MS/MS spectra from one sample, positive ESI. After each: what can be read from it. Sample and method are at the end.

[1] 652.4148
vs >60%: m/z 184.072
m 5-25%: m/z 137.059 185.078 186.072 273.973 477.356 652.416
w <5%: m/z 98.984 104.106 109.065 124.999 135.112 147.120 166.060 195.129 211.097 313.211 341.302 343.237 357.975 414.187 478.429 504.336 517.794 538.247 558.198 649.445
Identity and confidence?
Assigned ions: 477.356 C29H49O5+, 341.302 C21H41O3+, 137.059 C8H9O2+, 124.999 C2H6O4P+. Tentative composition C32H63NO10P+. Retention 402 s.

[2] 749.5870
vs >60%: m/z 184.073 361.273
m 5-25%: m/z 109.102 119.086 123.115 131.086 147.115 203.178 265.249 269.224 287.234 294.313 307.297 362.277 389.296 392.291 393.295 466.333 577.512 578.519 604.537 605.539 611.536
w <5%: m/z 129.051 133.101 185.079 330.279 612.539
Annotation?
Small ions: 131.086 C10H11+, 119.086 C9H11+, 109.102 C8H13+. Formula candidates: C40H81N2O10+ (93% of fragment height). Retention 559 s.

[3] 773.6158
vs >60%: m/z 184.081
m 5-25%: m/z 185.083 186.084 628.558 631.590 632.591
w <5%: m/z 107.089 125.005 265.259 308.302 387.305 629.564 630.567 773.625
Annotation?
Tentative composition C43H86N2O7P+. Retention 764 s.

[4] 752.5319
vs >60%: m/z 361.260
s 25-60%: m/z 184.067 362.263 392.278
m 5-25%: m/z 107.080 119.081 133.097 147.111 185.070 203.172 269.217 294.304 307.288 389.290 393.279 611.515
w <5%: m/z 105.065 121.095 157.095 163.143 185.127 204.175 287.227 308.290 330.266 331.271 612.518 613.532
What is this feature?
Small ions: 147.111 C6H15N2O2+, 107.080 C3H11N2O2+. Retention 638 s.

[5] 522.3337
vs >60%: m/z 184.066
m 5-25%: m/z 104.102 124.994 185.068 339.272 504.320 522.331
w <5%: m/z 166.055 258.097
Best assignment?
Formula candidates: C28H48N3O4S+ (78% of fragment height). Retention 371 s.

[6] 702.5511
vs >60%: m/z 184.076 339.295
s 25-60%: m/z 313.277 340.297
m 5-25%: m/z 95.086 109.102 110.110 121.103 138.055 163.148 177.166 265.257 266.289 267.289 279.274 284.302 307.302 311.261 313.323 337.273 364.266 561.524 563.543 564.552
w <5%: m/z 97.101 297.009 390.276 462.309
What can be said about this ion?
Small ions: 163.148 C12H19+, 138.055 C7H8NO2+, 109.102 C8H13+, 95.086 C7H11+. Retention 707 s.

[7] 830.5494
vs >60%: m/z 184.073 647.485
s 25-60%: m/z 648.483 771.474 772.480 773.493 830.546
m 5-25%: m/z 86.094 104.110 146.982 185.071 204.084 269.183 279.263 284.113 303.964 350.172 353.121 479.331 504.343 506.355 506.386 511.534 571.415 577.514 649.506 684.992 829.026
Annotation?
Precursor loses C3H9N to 771.474. Assigned ions: 773.493 C39H75NaO11P+, 771.474 C39H73NaO11P+. Tentative composition C42H82NNaO11P+. Retention 450 s.

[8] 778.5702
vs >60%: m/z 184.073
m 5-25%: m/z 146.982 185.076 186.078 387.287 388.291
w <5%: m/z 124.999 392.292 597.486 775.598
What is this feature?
Tentative composition C45H81NO7P+. Retention 723 s.

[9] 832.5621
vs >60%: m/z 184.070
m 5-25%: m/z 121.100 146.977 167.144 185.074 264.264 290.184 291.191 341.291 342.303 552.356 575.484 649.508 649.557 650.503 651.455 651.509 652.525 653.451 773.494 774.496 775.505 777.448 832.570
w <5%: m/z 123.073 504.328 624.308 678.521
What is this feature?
Tentative composition C44H83NO11P+. This scan alone may not settle the call. Retention 591 s.

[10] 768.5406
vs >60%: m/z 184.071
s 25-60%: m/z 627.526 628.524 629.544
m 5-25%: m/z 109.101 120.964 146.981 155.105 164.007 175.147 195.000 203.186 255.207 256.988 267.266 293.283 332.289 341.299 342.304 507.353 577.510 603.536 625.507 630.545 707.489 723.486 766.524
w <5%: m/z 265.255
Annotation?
Precursor loses C2H8NO4P to 627.526. Small ions: 109.101 C8H13+. Retention 476 s.

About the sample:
Organism: Homo sapiens
MS platform: maXis
Method: organic extract, maXis
Material: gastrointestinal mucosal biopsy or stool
Study: Human dataset
Accession: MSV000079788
